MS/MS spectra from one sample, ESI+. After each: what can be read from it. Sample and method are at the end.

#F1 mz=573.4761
strong (>30%): 81.0700 [C6H9+] 83.0856 [C6H11+] 95.0855 [C7H11+] 97.1012 [C7H13+] 109.1011 [C8H13+] 121.1011 [C9H13+] 133.1010 [C10H13+] 135.1166 [C10H15+] 147.1167 [C11H15+] 161.1325 [C12H17+] 217.1951 [C16H25+] 235.2056 [C16H27O+] 253.2161 [C16H29O2+] 487.4147 [C32H55O3+ loss of CH10O4]
medium (5-30%): 79.0544 [C6H7+] 93.0697 [C7H9+] 103.0754 [C5H11O2+] 105.0696 [C8H9+] 107.0855 [C8H11+] 111.1167 [C8H15+] 119.0854 [C9H11+] 123.1167 [C9H15+] 137.1323 [C10H17+] 139.1115 [C9H15O+] 149.1318 [C11H17+] 175.1481 [C13H19+] 285.2410 [C17H33O3+] 505.4249 [C32H57O4+ loss of CH8O3]
Interpretation: Likely formula C33H64O7 ([M+H]+, ion C33H65O7+). Elutes at 5.5 min.

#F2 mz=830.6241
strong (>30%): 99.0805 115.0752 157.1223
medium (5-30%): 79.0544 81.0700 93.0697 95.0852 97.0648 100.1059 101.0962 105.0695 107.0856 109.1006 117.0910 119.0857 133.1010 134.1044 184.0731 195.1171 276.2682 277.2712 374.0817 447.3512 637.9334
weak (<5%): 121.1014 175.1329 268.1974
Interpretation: Fragments with one fitting formula: 133.1010 C10H13+, 119.0857 C9H11+, 109.1006 C8H13+, 107.0856 C8H11+, 105.0695 C8H9+, 101.0962 C6H13O+, 95.0852 C7H11+, 93.0697 C7H9+, 81.0700 C6H9+, 79.0544 C6H7+. Elutes at 5.5 min.

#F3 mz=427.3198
strong (>30%): 381.3154 [C27H41O+ loss of CH2O2] 427.3206 [precursor]
medium (5-30%): 81.0700 [C6H9+] 83.0856 [C6H11+] 95.0856 [C7H11+] 107.0855 [C8H11+] 109.1011 [C8H13+] 121.1012 [C9H13+] 133.1013 [C10H13+] 149.1325 [C11H17+] 273.2204 [C19H29O+] 285.1834 [C19H25O2+] 315.2341 340.2753 [C24H36O+•] 391.2993 [C28H39O+ loss of 2 H2O] 409.3094 [C28H41O2+ loss of H2O]
weak (<5%): 93.0699 [C7H9+] 119.0855 [C9H11+] 123.1167 [C9H15+] 131.0850 [C10H11+] 135.1166 [C10H15+] 159.1166 [C12H15+] 163.1477 [C12H19+] 173.0965 [C12H13O+] 175.1486 [C13H19+] 187.1119 [C13H15O+] 191.1064 [C12H15O2+] 243.1743 [C17H23O+]
Interpretation: Likely formula C28H42O3 ([M+H]+, ion C28H43O3+). This scan alone may not settle the call. Elutes at 5.7 min.
Possible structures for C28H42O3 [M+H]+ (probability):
CC1(C)CCCC2(C)C1CCC1(C)C3CCC4(C)CCC(C(=O)O)CC4C3=CC(=O)C12, p=0.28
other, p=0.72

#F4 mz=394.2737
strong (>30%): 202.0863 [C12H12NO2+] 394.2763 [precursor]
medium (5-30%): 83.0857 [C6H11+] 95.0854 [C7H11+] 101.9335 150.0950 172.0757 [C11H10NO+] 187.0613 224.0491 234.0416
Interpretation: Tentative composition C26H36NO2+. Elutes at 5.7 min.
Possible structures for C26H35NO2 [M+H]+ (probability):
COc1cccc2[nH]c(C)c(CC=C(C)CCC=C(C)CCC=C(C)C)c(=O)c12, p=0.25
COc1ccc2[nH]c(C)c(CC=C(C)CCC=C(C)CCC=C(C)C)c(=O)c2c1, p=0.10
COc1ccc2c(=O)c(CC=C(C)CCC=C(C)CCC=C(C)C)c(C)[nH]c2c1, p=0.07
COc1cccc2c(=O)c(CC=C(C)CCC=C(C)CCC=C(C)C)c(C)[nH]c12, p=0.05
other, p=0.53

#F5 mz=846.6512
strong (>30%): 115.1117 [C7H15O+] 117.0909 [C6H13O2+] 173.1537 [C10H21O2+]
medium (5-30%): 101.0960 [C6H13O+] 175.1336 [C9H19O3+] 231.1958 [C13H27O3+] 447.3422
weak (<5%): 104.1004 115.0754 [C6H11O2+] 189.2070 306.2341 391.0017 647.8928 648.7545 740.3888
Interpretation: Likely formula C43H88O14 ([M+NH4]+, ion C43H92NO14+). Likely class: Organooxygen compounds. Elutes at 5.7 min.
Possible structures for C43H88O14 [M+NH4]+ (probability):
CCCCOCC(C)OCC(C)OCC(C)OCC(C)OCC(C)OCC(C)OCC(C)OCC(C)OCC(C)OCC(C)OCC(C)OCC(C)OCC(C)O (in silico), p=0.17
CCCCOC(C)COC(C)COC(C)COC(C)COC(C)COC(C)COC(C)COC(C)COC(C)COC(C)COC(C)COC(C)COC(C)CO, p=0.09
other, p=0.74

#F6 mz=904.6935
strong (>30%): 115.1117 [C7H15O+] 117.0909 [C6H13O2+] 173.1535 [C10H21O2+]
medium (5-30%): 101.0962 [C6H13O+]
weak (<5%): 97.0649 [C6H9O+] 437.3882 544.6850 599.5986 [C38H79O4+] 729.7640
Interpretation: Tentative composition C46H98NO15+. Elutes at 5.8 min.
Possible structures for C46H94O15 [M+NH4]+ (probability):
CCCCOCC(C)OCC(C)OCC(C)OCC(C)OCC(C)OCC(C)OCC(C)OCC(C)OCC(C)OCC(C)OCC(C)OCC(C)OCC(C)OCC(C)O, p=0.43
CCCCOC(C)COC(C)COC(C)COC(C)COC(C)COC(C)COC(C)COC(C)COC(C)COC(C)COC(C)COC(C)COC(C)COC(C)CO, p=0.09
other, p=0.48

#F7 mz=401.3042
strong (>30%): 141.0545 [C7H9O3+] 149.1325 [C11H17+] 197.1172 [C11H17O3+]
medium (5-30%): 81.0701 [C6H9+] 93.0700 [C7H9+] 95.0855 [C7H11+] 107.0855 [C8H11+] 109.1011 [C8H13+] 121.1011 [C9H13+] 123.0440 [C7H7O2+] 123.1169 [C9H15+] 135.1168 [C10H15+] 205.1950 [C15H25+]
weak (<5%): 83.0856 95.0494 105.0697 111.1165 [C8H15+] 129.0543 137.1323 155.0707 161.0957 163.1485 383.3324 401.3022 [precursor]
Interpretation: Likely formula C26H40O3 ([M+H]+, ion C26H41O3+). Likely class: Prenol lipids. Elutes at 5.9 min.

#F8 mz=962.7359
strong (>30%): 115.1118 [C7H15O+] 117.0910 [C6H13O2+] 173.1537 [C10H21O2+]
medium (5-30%): 101.0960 [C6H13O+] 447.3484 [C28H47O4+]
weak (<5%): 97.0646 99.0804 115.0752 165.0814 175.1326 [C9H19O3+] 231.1955 [C13H27O3+] 247.2955 258.1655 348.2613 387.8746 468.9520 726.3167
Interpretation: Tentative composition C49H104NO16+. Elutes at 5.9 min.
Possible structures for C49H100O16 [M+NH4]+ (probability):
CCCCOCC(C)OCC(C)OCC(C)OCC(C)OCC(C)OCC(C)OCC(C)OCC(C)OCC(C)OCC(C)OCC(C)OCC(C)OCC(C)OCC(C)OCC(C)O (in silico), p=0.13
other, p=0.87

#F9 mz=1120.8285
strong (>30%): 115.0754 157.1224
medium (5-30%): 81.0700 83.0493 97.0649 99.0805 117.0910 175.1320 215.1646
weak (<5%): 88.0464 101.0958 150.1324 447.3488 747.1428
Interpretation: Fragments with one fitting formula: 99.0805 C6H11O+, 97.0649 C6H9O+, 83.0493 C5H7O+, 81.0700 C6H9+. Elutes at 5.9 min.

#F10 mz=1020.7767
strong (>30%): 115.1118 [C7H15O+] 117.0908 [C6H13O2+] 173.1536 [C10H21O2+]
medium (5-30%): 101.0962 [C6H13O+] 115.0753 [C6H11O2+] 175.1325 [C9H19O3+] 231.1957 [C13H27O3+]
weak (<5%): 97.1013 119.8517 139.9821 159.1390 185.1741 197.8101 278.9165 447.3459 499.7403 647.4974 732.9930 785.4141 827.1402
Interpretation: Tentative composition C52H110NO17+. Elutes at 6.0 min.
Possible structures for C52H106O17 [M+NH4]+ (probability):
CCCCOCC(C)OCC(C)OCC(C)OCC(C)OCC(C)OCC(C)OCC(C)OCC(C)OCC(C)OCC(C)OCC(C)OCC(C)OCC(C)OCC(C)OCC(C)OCC(C)O, p=0.48
other, p=0.52

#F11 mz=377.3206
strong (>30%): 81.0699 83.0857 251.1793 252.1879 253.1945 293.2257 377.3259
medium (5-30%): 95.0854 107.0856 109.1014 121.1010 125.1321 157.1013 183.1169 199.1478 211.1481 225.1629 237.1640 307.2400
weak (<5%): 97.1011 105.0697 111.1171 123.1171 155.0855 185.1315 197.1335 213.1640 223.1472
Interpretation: Candidate ion formulas, none certain: C28H41+ (97% of fragment height). If C28H41+: fragment formulas: 293.2257 C22H29+, 253.1945 C19H25+, 251.1793 C19H23+, 237.1640 C18H21+, 225.1629 C17H21+, 223.1472 C17H19+, 213.1640 C16H21+, 211.1481 C16H19+, 199.1478 C15H19+, 197.1335 C15H17+, 185.1315 C14H17+, 183.1169 C14H15+, 157.1013 C12H13+, 155.0855 C12H11+, 125.1321 C9H17+, 123.1171 C9H15+, 121.1010 C9H13+, 111.1171 C8H15+, 109.1014 C8H13+, 107.0856 C8H11+, 105.0697 C8H9+, 97.1011 C7H13+, 95.0854 C7H11+, 83.0857 C6H11+, 81.0699 C6H9+. Elutes at 6.0 min.

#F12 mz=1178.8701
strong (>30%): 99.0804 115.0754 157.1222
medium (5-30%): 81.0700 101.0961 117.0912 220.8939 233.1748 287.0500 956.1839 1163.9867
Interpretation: Fragments with one fitting formula: 117.0912 C6H13O2+, 81.0700 C6H9+. Elutes at 6.0 min.

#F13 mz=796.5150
strong (>30%): 125.0960 [C8H13O+] 167.1065 [C10H15O2+] 181.1222 [C11H17O2+] 185.1175 [C10H17O3+] 199.1329 [C11H19O3+]
medium (5-30%): 81.0700 [C6H9+] 89.0597 93.0699 [C7H9+] 107.0856 [C8H11+] 111.0803 [C7H11O+] 121.1013 [C9H13+] 125.0602 [C7H9O2+] 139.1116 [C9H15O+] 143.0697 [C7H11O3+] 147.1013 [C7H15O3+] 383.2422 [C21H35O6+] 796.5194 [precursor]
weak (<5%): 82.0372 91.0538 97.0647 117.0908 135.1169 147.1173 163.1128 175.1325 205.1445 431.3384 770.1885
Interpretation: Likely Trinactin, CCC1CC2CCC(O2)C(C)C(=O)OC(CC)CC2CCC(O2)C(C)C(=O)OC(CC)CC2CCC(O2)C(C)C(=O)OC(C)CC2CCC(O2)C(C)C(=O)O1 (C43H70O12, [M+NH4]+). Likely class: Macrolides and analogues. Elutes at 6.1 min.
Possible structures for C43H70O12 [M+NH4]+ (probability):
Trinactin, CCC1CC2CCC(O2)C(C)C(=O)OC(CC)CC2CCC(O2)C(C)C(=O)OC(CC)CC2CCC(O2)C(C)C(=O)OC(C)CC2CCC(O2)C(C)C(=O)O1, p=0.79
CCC1CC2CCC(O2)C(C)C(=O)OC(C)CC2CCC(O2)C(C)C(=O)OC(C(C)C)CC2CCC(O2)C(C)C(=O)OC(C)CC2CCC(O2)C(C)C(=O)O1, p=0.12
other, p=0.09

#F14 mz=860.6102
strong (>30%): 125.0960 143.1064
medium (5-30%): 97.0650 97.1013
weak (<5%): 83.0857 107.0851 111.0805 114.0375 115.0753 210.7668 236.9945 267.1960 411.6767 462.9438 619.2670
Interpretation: Fragments with one fitting formula: 97.1013 C7H13+, 97.0650 C6H9O+. Elutes at 6.1 min.

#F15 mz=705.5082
strong (>30%): 167.1066 [C10H15O2+] 195.1017 [C11H15O3+] 251.1641 [C15H23O3+] 455.3515 [C30H47O3+]
medium (5-30%): 81.0700 [C6H9+] 95.0855 [C7H11+] 107.0855 [C8H11+] 109.1013 [C8H13+] 121.1009 [C9H13+] 123.1167 [C9H15+] 135.1167 [C10H15+] 149.0962 [C10H13O+] 149.1324 [C11H17+] 153.0913 [C9H13O2+] 177.0912 [C11H13O2+] 205.1954 [C15H25+] 705.5085 [precursor]
weak (<5%): 93.0700 125.0957 133.1007 147.1181 163.1484 181.1226 191.1789 249.1480 265.1798 275.1646 399.2907
Interpretation: Tentative composition C45H69O6+. Elutes at 6.5 min.
Possible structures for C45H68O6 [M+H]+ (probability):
CC(C)CC1CC2(CCC3C(CC(C)C)C4=C(OC3(C)CCC3C2CC3(C)C)C(C)(C)C(=O)C(C)(C)C4=O)OC2=C1C(=O)C(C)(C)C(=O)C2(C)C, p=0.12
other, p=0.88

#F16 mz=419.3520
strong (>30%): 153.0547 [C8H9O3+] 419.3502 [precursor]
medium (5-30%): 139.0751 [C8H11O2+] 167.0704 [C9H11O3+]
weak (<5%): 81.9287 124.9542 125.0594 141.0551 401.2800
Interpretation: Likely formula C27H46O3 ([M+H]+, ion C27H47O3+). Elutes at 6.7 min.
Possible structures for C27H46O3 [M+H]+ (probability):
CCCCCCCCCCCCCCCCCCCCC1=CC(=O)C=C(OC)C1=O (in silico), p=0.08
COc1c(O)cc(O)cc1CCC(C)CCCC(C)CCCC(C)CCC=C(C)C, p=0.04
other, p=0.88

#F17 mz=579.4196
strong (>30%): 81.0700 [C6H9+] 95.0856 [C7H11+] 121.1010 [C9H13+] 225.0913 [C15H13O2+]
medium (5-30%): 79.0544 [C6H7+] 93.0700 [C7H9+] 105.0700 [C8H9+] 107.0854 [C8H11+] 109.1014 [C8H13+] 119.0852 [C9H11+] 123.1166 [C9H15+] 133.1015 [C10H13+] 135.1166 [C10H15+] 137.1322 [C10H17+] 147.1175 [C11H15+] 149.1326 [C11H17+] 183.0806 [C13H11O+] 187.0753 [C12H11O2+] 191.1791 [C14H23+] 197.0974 199.0757 [C13H11O2+] 227.1069 [C15H15O2+] 251.1060 [C17H15O2+]
weak (<5%): 145.1016 [C11H13+] 163.1482 [C12H19+] 175.1493 349.2282 514.4675
Interpretation: Tentative composition C41H55O2+. Elutes at 6.7 min.

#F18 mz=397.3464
strong (>30%): 121.0648 [C8H9O+]
medium (5-30%): 83.0856 [C6H11+] 95.0855 [C7H11+] 109.1011 [C8H13+] 123.1166 [C9H15+] 135.0804 [C9H11O+] 147.0807 [C10H11O+] 161.0966 [C11H13O+] 397.3453 [precursor]
weak (<5%): 81.0701 [C6H9+] 85.1009 [C6H13+] 93.0700 94.1246 97.1012 111.1168 116.1475 149.1326 165.1641 173.0956 175.1121 180.1385 189.1269 203.0308 288.7187
Interpretation: Likely formula C28H44O ([M+H]+, ion C28H45O+). Elutes at 6.8 min.
Possible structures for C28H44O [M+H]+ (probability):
CC(C)C(C)CCC(C)C1CCC2C3CCC4=CC(=O)C=CC4(C)C3CCC12C (in silico), p=0.10
CCC(CCC(C)C1CCC2C1CCC1C2CCC2=CC(=O)C=CC21C)C(C)C, p=0.06
other, p=0.84

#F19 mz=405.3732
strong (>30%): 405.3729 [precursor]
medium (5-30%): 93.0699 [C7H9+] 95.0855 [C7H11+] 111.0804 [C7H11O+] 139.0753 [C8H11O2+] 153.0909 [C9H13O2+] 167.1068 [C10H15O2+] 181.1218 [C11H17O2+] 195.1381 [C12H19O2+] 209.1535 [C13H21O2+]
weak (<5%): 85.1013 [C6H13+] 91.0543 [C7H7+] 107.0852 [C8H11+] 121.1010 [C9H13+] 127.0752 [C7H11O2+] 135.1168 [C10H15+] 157.0861 213.0062 223.1700 [C14H23O2+] 237.1835 251.1993 [C16H27O2+] 265.2164 [C17H29O2+] 266.1127 279.2321 [C18H31O2+] 293.2463 [C19H33O2+] 321.2772 349.3102 [C23H41O2+ loss of C4H8] 387.3623 [C27H47O+ loss of H2O]
Interpretation: Tentative composition C27H49O2+. This scan alone may not settle the call. Elutes at 6.8 min.

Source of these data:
Organisms in the study include: Pseudomonas, Bacillus, Melon
Mass spectrometer: Q Exactive
Study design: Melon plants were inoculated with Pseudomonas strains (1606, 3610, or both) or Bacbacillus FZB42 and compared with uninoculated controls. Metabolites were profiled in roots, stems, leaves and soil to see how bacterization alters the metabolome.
Material: soil
Treatment: uninoculated control
Study: bacterized plants
